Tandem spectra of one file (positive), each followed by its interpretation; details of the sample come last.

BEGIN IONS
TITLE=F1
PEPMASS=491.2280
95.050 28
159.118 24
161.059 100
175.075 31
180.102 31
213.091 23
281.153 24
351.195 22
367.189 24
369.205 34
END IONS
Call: By mass alone: 95.050 C6H7O+. No formula scored well. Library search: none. It comes off at 217 s.

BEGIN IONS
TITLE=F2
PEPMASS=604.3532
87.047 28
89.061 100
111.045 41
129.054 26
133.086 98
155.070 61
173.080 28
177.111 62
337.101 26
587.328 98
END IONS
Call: C26H54NO14+; most likely C26H50O14 as [M+NH4]+. No structure assigned. A better scan would help confirm this. It comes off at 200 s.
Peak formulas, by exact mass: m/z 587.328 C26H51O14+ loss of NH3 | m/z 177.111 C8H17O4+ | m/z 173.080 C8H13O4+ | m/z 155.070 C8H11O3+ | m/z 133.086 C6H13O3+ | m/z 129.054 C6H9O3+

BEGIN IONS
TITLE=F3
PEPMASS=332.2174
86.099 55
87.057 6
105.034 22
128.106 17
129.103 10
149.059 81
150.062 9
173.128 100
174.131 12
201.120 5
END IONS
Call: C15H30N3O5+; most likely C15H29N3O5 as [M+H]+. No structure assigned. A better scan would help confirm this. It comes off at 179 s.
Peak formulas, by exact mass: m/z 173.128 C8H17N2O2+ | m/z 149.059 C9H9O2+ | m/z 105.034 C7H5O+
Structure candidates for C15H29N3O5 [M+H]+, most likely first: Ser-Ile-Ile, CCC(C)C(NC(=O)C(NC(=O)C(N)CO)C(C)CC)C(=O)O (0.05) | Ser-Ile-Leu, CCC(C)C(NC(=O)C(N)CO)C(=O)NC(CC(C)C)C(=O)O (0.03) | Ser-Leu-Leu, CC(C)CC(NC(=O)C(CC(C)C)NC(=O)C(N)CO)C(=O)O (0.03) | other (0.89)

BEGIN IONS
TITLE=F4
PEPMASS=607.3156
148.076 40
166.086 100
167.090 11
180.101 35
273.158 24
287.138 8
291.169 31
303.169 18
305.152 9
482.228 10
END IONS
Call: C33H43N4O7+; most likely C33H42N4O7 as [M+H]+. No structure assigned. It comes off at 287 s.
Peak formulas, by exact mass: m/z 482.228 C26H32N3O6+ | m/z 303.169 C17H23N2O3+ | m/z 291.169 C16H23N2O3+ | m/z 287.138 C16H19N2O3+ | m/z 273.158 C16H21N2O2+ | m/z 180.101 C10H14NO2+ | m/z 166.086 C9H12NO2+ | m/z 148.076 C9H10NO+

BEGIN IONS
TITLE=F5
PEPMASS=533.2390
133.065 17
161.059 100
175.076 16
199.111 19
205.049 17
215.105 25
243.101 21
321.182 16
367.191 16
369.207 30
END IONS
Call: Tentatively Nomilinic acid, CC(=O)OC(CC(=O)O)C1(C)C(C(C)(C)O)CC(=O)C2(C)C1CCC1(C)C(c3ccoc3)OC(=O)C3OC312 or a related isomer (C28H36O10, [M+H]+). It comes off at 305 s.
Peak formulas, by exact mass: m/z 369.207 C23H29O4+ | m/z 367.191 C23H27O4+ | m/z 243.101 C15H15O3+ | m/z 205.049 C11H9O4+ | m/z 199.111 C14H15O+ | m/z 175.076 C11H11O2+ | m/z 161.059 C10H9O2+ | m/z 133.065 C9H9O+
Structure candidates for C28H36O10 [M+H]+, most likely first: Nomilinic acid, CC(=O)OC(CC(=O)O)C1(C)C(C(C)(C)O)CC(=O)C2(C)C1CCC1(C)C(c3ccoc3)OC(=O)C3OC312 (0.29) | CC(=O)OC(C)(C)C1C(=O)CC2(C)C(CCC3(C)C(c4ccoc4)OC(=O)C4OC432)C1(C)C(O)CC(=O)O (0.06) | CC(=O)OC1CC2C(C)(C)OC(=O)CC(O)C2(C)C2C(O)CC3(C)C(c4ccoc4)OC(=O)C4OC43C12C (0.05) | other (0.60)

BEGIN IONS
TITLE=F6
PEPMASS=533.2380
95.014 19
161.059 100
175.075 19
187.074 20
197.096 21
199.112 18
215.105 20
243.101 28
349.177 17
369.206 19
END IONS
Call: Tentatively Nomilinic acid, CC(=O)OC(CC(=O)O)C1(C)C(C(C)(C)O)CC(=O)C2(C)C1CCC1(C)C(c3ccoc3)OC(=O)C3OC312 or a related isomer (C28H36O10, [M+H]+). It comes off at 248 s.
Peak formulas, by exact mass: m/z 369.206 C23H29O4+ | m/z 243.101 C15H15O3+ | m/z 215.105 C14H15O2+ | m/z 199.112 C14H15O+ | m/z 197.096 C14H13O+ | m/z 175.075 C11H11O2+ | m/z 161.059 C10H9O2+ | m/z 95.014 C5H3O2+
Structure candidates for C28H36O10 [M+H]+, most likely first: Nomilinic acid, CC(=O)OC(CC(=O)O)C1(C)C(C(C)(C)O)CC(=O)C2(C)C1CCC1(C)C(c3ccoc3)OC(=O)C3OC312 (0.39) | CC(=O)OC(C)(C)C1C(=O)CC2(C)C(CCC3(C)C(c4ccoc4)OC(=O)C4OC432)C1(C)C(O)CC(=O)O (0.06) | CC(=O)OC1CC2C(C)(C)OC(=O)CC(O)C2(C)C2C(O)CC3(C)C(c4ccoc4)OC(=O)C4OC43C12C (0.05) | other (0.50)

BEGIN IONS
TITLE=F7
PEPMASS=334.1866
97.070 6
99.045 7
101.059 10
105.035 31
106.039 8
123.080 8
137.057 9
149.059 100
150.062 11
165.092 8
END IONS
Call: Likely siloxane background ion. A better scan would help confirm this. It comes off at 371 s.

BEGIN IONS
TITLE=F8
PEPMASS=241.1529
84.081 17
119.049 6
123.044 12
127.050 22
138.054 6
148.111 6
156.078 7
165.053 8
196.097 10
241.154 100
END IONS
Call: Best ion formula, uncertain: C12H21N2O3+. A better scan would help confirm this. It comes off at 27 s.
Peak formulas, by exact mass: m/z 241.154 precursor | m/z 196.097 C10H14NO3+ loss of C2H7N | m/z 148.111 C10H14N+ loss of C2H7NO3 | m/z 138.054 C7H8NO2+ | m/z 127.050 C5H7N2O2+ | m/z 123.044 C7H7O2+ | m/z 119.049 C8H7O+ | m/z 84.081 C5H10N+

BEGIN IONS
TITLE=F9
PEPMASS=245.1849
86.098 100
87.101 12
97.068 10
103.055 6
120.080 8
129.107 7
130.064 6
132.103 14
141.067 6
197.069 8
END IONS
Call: Best ion formula, uncertain: C12H25N2O3+. A better scan would help confirm this. Some main peaks are unassigned, so the spectrum may be mixed. It comes off at 151 s.

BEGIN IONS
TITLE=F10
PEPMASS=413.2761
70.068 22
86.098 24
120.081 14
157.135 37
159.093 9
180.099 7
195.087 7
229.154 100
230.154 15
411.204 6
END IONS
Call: C20H37N4O5+; most likely C20H36N4O5 as [M+H]+. No structure assigned. A better scan would help confirm this. It comes off at 202 s.
Peak formulas, by exact mass: m/z 229.154 C11H21N2O3+ | m/z 195.087 C8H11N4O2+ | m/z 120.081 C8H10N+

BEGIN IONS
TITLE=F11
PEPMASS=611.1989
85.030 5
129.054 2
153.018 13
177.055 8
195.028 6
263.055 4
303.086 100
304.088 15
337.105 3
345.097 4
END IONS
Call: Tentatively Hesperidin, COc1ccc(C2CC(=O)c3c(O)cc(OC4OC(COC5OC(C)C(O)C(O)C5O)C(O)C(O)C4O)cc3O2)cc1O or a related isomer (C28H34O15, [M+H]+). It comes off at 216 s.
Peak formulas, by exact mass: m/z 303.086 C16H15O6+ | m/z 195.028 C9H7O5+ | m/z 177.055 C10H9O3+ | m/z 153.018 C7H5O4+
Structure candidates for C28H34O15 [M+H]+, most likely first: Hesperidin, COc1ccc(C2CC(=O)c3c(O)cc(OC4OC(COC5OC(C)C(O)C(O)C5O)C(O)C(O)C4O)cc3O2)cc1O (0.52) | Neohesperidin, COc1ccc(C2CC(=O)c3c(O)cc(OC4OC(CO)C(O)C(O)C4OC4OC(C)C(O)C(O)C4O)cc3O2)cc1O (0.15) | other (0.33)

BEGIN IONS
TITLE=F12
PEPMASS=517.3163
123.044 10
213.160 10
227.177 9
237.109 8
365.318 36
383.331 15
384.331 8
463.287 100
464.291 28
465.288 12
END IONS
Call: C27H49O7S+; most likely C27H48O7S as [M+H]+. No structure assigned. Class: Steroids and steroid derivatives. It comes off at 334 s.
Peak formulas, by exact mass: m/z 463.287 C27H43O4S+ loss of 3 H2O | m/z 123.044 C7H7O2+
Structure candidates for C27H48O7S [M+H]+, most likely first: CC(CCCC(C)C1CCC2C3C(O)CC4CC(O)CCC4(C)C3CC(O)C12C)COS(=O)(=O)O (in silico) (0.13) | other (0.87)

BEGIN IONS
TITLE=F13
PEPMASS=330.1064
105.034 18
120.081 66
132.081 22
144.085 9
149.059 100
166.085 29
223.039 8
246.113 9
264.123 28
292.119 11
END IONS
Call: By mass alone: 132.081 C9H10N+, 120.081 C8H10N+. No formula scored well. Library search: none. It comes off at 30 s.

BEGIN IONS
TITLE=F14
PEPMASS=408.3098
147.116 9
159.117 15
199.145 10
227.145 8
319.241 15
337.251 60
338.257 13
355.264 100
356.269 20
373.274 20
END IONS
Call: Tentatively 7alpha-hydroxy-3-oxo-5beta-cholan-24-oate, CC(CCC(=O)O)C1CCC2C3C(O)CC4CC(=O)CCC4(C)C3CCC12C or a related isomer (C24H38O4, [M+NH4]+). Class: Steroids and steroid derivatives. It comes off at 337 s.
Peak formulas, by exact mass: m/z 373.274 C24H37O3+ loss of H2O + NH3 | m/z 355.264 C24H35O2+ loss of 2 H2O + NH3 | m/z 337.251 C24H33O+ loss of H9NO3 | m/z 319.241 C24H31+ loss of H11NO4 | m/z 159.117 C12H15+ | m/z 147.116 C11H15+
Structure candidates for C24H38O4 [M+NH4]+, most likely first: Apocholic acid, CC(CCC(=O)O)C1CCC2=C3CCC4CC(O)CCC4(C)C3CC(O)C21C (0.30) | 7alpha-hydroxy-3-oxo-5beta-cholan-24-oate, CC(CCC(=O)O)C1CCC2C3C(O)CC4CC(=O)CCC4(C)C3CCC12C (0.12) | other (0.58)

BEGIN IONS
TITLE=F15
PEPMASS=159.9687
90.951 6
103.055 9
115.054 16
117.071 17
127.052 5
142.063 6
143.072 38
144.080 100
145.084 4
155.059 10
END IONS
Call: No formula scored well. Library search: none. It comes off at 83 s.

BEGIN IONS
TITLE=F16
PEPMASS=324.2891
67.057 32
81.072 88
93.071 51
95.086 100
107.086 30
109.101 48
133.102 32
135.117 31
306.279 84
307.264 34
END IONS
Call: C20H38NO2+; most likely C20H37NO2 as [M+H]+. No structure assigned. It comes off at 430 s.
Peak formulas, by exact mass: m/z 307.264 C20H35O2+ loss of NH3 | m/z 306.279 C20H36NO+ loss of H2O | m/z 135.117 C10H15+ | m/z 109.101 C8H13+ | m/z 107.086 C8H11+ | m/z 95.086 C7H11+

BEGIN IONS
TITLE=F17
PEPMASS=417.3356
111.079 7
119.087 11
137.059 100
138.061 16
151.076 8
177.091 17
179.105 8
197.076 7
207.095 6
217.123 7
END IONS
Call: Best ion formula, uncertain: C27H45O3+. It comes off at 434 s.
Peak formulas, by exact mass: m/z 217.123 C14H17O2+ | m/z 177.091 C11H13O2+ | m/z 151.076 C9H11O2+ | m/z 137.059 C8H9O2+

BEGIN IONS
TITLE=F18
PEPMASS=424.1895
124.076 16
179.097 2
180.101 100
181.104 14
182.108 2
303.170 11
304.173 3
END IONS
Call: By mass alone: 124.076 C7H10NO+. Candidate ion formulas, none certain: C20H30N3O5S+ (92% of fragment height). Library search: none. It comes off at 214 s.

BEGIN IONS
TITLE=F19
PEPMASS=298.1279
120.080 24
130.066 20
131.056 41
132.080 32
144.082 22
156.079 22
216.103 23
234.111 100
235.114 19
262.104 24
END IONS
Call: Best ion formula, uncertain: C14H20NO6+. Another ion of the same compound would help confirm this. It comes off at 39 s.
Peak formulas, by exact mass: m/z 234.111 C13H16NO3+ loss of CH2O2 + H2O | m/z 132.080 C9H10N+ | m/z 120.080 C8H10N+

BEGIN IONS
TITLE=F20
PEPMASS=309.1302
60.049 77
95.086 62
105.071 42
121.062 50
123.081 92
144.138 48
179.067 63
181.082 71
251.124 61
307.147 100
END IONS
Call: Best ion formula, uncertain: C11H21N2O8+. The call may need more than this one scan. It comes off at 538 s.

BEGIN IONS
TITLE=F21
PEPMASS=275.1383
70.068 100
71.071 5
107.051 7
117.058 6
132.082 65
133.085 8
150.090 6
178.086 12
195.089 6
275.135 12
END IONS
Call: Ion formula C15H19N2O3+; adduct and structure open. A better scan would help confirm this. Some main peaks are unassigned, so the spectrum may be mixed. It comes off at 160 s.

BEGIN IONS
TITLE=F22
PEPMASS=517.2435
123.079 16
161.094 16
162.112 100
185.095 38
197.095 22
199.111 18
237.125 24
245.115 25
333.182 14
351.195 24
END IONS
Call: Ion formula C28H37O9+; adduct and structure open. A better scan would help confirm this. It comes off at 292 s.

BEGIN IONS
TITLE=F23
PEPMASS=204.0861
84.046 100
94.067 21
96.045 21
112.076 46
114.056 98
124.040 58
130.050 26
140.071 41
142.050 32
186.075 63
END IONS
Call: Ion formula C8H14NO5+; adduct and structure open. It comes off at 19 s.
Peak formulas, by exact mass: m/z 186.075 C8H12NO4+ loss of H2O | m/z 142.050 C6H8NO3+ loss of C2H6O2 | m/z 140.071 C7H10NO2+ loss of CH2O2 + H2O | m/z 130.050 C5H8NO3+ loss of C3H6O2 | m/z 124.040 C6H6NO2+ loss of C2H8O3 | m/z 114.056 C5H8NO2+ loss of C3H6O3 | m/z 112.076 C6H10NO+ loss of C2H4O4

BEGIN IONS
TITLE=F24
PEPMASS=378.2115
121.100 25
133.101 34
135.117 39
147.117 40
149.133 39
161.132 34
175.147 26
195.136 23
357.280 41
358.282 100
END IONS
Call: Best ion formula, uncertain: C17H32NO8+. The call may need more than this one scan. It comes off at 353 s.

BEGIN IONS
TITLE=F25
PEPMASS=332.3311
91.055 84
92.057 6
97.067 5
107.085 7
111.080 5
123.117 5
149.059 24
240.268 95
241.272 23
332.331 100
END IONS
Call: Ion formula C23H42N+; adduct and structure open. It comes off at 412 s.

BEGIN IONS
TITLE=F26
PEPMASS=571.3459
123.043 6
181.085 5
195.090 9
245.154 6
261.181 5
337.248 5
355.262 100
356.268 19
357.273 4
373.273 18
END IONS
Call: C30H51O10+; most likely C30H50O10 as [M+H]+. No structure assigned. Some main peaks are unassigned, so the spectrum may be mixed. It comes off at 285 s.

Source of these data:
Organism or sample type: Homo sapiens
Instrument: maXis
Preparation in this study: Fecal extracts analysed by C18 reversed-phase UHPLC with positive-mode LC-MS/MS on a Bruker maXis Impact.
Time: baseline
Treatment: baseline before ketone supplementation
Material: feces
Method: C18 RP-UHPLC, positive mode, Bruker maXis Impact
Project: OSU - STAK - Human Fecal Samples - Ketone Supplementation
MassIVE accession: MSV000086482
